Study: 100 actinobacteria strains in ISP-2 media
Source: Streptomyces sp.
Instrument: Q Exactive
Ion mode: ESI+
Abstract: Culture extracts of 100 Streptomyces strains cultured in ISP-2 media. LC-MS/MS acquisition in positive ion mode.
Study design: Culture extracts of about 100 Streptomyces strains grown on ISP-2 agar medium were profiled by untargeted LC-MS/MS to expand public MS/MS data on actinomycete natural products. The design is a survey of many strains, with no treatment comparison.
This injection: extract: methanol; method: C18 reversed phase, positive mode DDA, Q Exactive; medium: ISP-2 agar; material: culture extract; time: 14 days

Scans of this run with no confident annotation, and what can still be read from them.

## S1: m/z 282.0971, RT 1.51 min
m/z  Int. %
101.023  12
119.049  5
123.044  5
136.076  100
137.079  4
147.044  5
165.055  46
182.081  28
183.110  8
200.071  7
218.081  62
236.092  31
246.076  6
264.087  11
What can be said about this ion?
[M+H]+ of C13H15NO6, probably O=C(O)CCC(=O)NC(Cc1ccc(O)cc1)C(=O)O. Likely class: Carboxylic acids and derivatives.
Fragment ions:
m/z 264.087 C13H14NO5+
m/z 246.076 C13H12NO4+
m/z 236.092 C12H14NO4+
m/z 218.081 C12H12NO3+
m/z 200.071 C12H10NO2+
m/z 182.081 C9H12NO3+ (*NC(Cc1ccc(O)cc1)C(=O)O)
m/z 165.055 C9H9O3+ (*C(Cc1ccc(O)cc1)C(=O)O)
m/z 147.044 C9H7O2+
m/z 136.076 C8H10NO+ tyrosine immonium
m/z 123.044 C7H7O2+
m/z 119.049 C8H7O+
m/z 101.023 C4H5O3+ (*C(=O)CCC(=O)O)
Possible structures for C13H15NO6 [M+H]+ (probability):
O=C(O)CCC(=O)NC(Cc1ccc(O)cc1)C(=O)O, p=74%
none of these, p=26%

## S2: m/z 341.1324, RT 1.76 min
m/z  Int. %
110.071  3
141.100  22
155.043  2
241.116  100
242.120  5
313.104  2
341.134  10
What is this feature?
Ion formula probably C13H22N2NaO7+.
Fragment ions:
m/z 341.134 C13H22N2NaO7+ precursor
m/z 241.116 C9H18N2NaO4+
m/z 141.100 C5H14N2NaO+

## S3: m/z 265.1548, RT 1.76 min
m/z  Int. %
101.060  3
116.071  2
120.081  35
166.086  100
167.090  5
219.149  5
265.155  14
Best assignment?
[M+H]+ of C14H20N2O3; a weak lead is 2-(5-aminopentanoylamino)-3-phenylpropanoic acid, NCCCCC(=O)NC(Cc1ccccc1)C(=O)O or something close to it. Likely class: Carboxylic acids and derivatives.
Fragment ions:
m/z 265.155 C14H21N2O3+ precursor
m/z 219.149 C13H19N2O+
m/z 166.086 C9H12NO2+
m/z 120.081 C8H10N+
Possible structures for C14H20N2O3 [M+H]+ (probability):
2-(5-aminopentanoylamino)-3-phenylpropanoic acid, NCCCCC(=O)NC(Cc1ccccc1)C(=O)O, p=24%
2-(4-aminopentanoylamino)-3-phenylpropanoic acid, CC(N)CCC(=O)NC(Cc1ccccc1)C(=O)O, p=11%
2-[(4-amino-2-methylbutanoyl)amino]-3-phenylpropanoic acid, CC(CCN)C(=O)NC(Cc1ccccc1)C(=O)O, p=4%
none of these, p=61%

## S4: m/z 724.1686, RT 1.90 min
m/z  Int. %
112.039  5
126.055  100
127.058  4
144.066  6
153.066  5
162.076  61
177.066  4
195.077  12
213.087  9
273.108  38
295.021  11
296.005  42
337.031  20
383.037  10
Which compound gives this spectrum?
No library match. Candidate ion formulas, none certain: C26H34N3O21+ (score 0.10, explains 95%). By mass alone: 162.076 C6H12NO4+, 144.066 C6H10NO3+, 126.055 C6H8NO2+.

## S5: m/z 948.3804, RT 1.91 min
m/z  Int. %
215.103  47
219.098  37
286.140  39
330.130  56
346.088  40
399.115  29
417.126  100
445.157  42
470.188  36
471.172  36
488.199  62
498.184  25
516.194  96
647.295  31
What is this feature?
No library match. No confident formula.

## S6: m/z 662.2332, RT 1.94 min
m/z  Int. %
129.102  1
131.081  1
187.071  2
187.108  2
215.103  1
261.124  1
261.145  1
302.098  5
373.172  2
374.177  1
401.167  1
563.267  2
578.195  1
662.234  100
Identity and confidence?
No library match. No confident formula. By mass alone: 131.081 C5H11N2O2+, 129.102 C6H13N2O+.

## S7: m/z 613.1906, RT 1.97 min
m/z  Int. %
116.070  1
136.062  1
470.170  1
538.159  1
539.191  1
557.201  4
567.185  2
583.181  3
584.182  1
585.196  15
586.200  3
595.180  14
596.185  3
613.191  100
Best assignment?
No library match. Candidate ion formulas, none certain: C24H30FN6O12+ (score 0.85, explains 73%); C31H38BrN2O6+ (score 0.15, explains 70%). If right, neutral C24H29FN6O12, [M+H]+. Assuming C24H30FN6O12+: main product ions: 595.180 C24H28FN6O11+, 585.196 C23H30FN6O11+, 583.181 C23H28FN6O11+, 567.185 C23H28FN6O10+, 557.201 C22H30FN6O10+, 539.191 C22H28FN6O9+, 538.159 C22H25FN5O10+, 136.062 C5H6N5+, 116.070 C5H10NO2+. Mass differences fit H2O to 595.180, CO to 585.196, CH2O to 583.181, CH2O2 to 567.185.

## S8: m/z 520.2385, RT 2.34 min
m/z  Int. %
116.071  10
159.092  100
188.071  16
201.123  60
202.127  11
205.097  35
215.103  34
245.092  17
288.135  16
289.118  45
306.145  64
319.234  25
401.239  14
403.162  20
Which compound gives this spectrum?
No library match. No confident formula. By mass alone: 159.092 C10H11N2+, 116.071 C5H10NO2+.

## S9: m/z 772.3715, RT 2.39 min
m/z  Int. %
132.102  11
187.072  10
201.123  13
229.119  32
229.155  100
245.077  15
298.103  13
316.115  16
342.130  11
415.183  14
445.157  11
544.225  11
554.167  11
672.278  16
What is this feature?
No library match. No confident formula. By mass alone: 132.102 C6H14NO2+.

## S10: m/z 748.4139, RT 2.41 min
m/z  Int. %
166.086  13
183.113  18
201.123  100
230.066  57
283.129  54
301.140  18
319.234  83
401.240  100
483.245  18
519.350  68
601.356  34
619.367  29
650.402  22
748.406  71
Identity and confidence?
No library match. No confident formula.

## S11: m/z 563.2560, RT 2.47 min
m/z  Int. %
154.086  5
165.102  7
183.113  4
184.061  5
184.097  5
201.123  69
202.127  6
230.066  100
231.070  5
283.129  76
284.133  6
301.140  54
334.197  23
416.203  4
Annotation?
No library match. Candidate ion formulas, none certain: C23H39N4O12+ (score 0.21, explains 97%). By mass alone: 165.102 C9H13N2O+.

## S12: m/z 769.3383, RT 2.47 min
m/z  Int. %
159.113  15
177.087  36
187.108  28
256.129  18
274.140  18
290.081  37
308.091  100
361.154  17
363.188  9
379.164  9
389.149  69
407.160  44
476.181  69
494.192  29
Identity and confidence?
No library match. No confident formula. By mass alone: 159.113 C7H15N2O2+.

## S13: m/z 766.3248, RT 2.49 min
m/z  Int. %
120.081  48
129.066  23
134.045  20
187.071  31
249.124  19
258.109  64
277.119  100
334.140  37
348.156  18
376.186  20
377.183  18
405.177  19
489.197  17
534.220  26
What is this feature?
Ion formula probably C33H48N7O14+.
Fragment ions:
m/z 534.220 C24H32N5O9+
m/z 377.183 C18H25N4O5+
m/z 376.186 C19H26N3O5+
m/z 334.140 C16H20N3O5+
m/z 277.119 C14H17N2O4+
m/z 258.109 C10H16N3O5+
m/z 249.124 C13H17N2O3+
m/z 187.071 C7H11N2O4+
m/z 134.045 C4H8NO4+
m/z 129.066 C5H9N2O2+
m/z 120.081 C8H10N+

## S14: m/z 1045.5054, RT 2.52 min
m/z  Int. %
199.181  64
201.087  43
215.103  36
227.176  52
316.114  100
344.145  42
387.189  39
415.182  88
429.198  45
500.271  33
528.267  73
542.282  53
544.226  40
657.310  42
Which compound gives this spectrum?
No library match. No confident formula.

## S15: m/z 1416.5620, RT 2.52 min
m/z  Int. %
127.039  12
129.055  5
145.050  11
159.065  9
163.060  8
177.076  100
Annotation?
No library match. No confident formula. By mass alone: 163.060 C6H11O5+, 159.065 C7H11O4+, 145.050 C6H9O4+, 127.039 C6H7O3+.
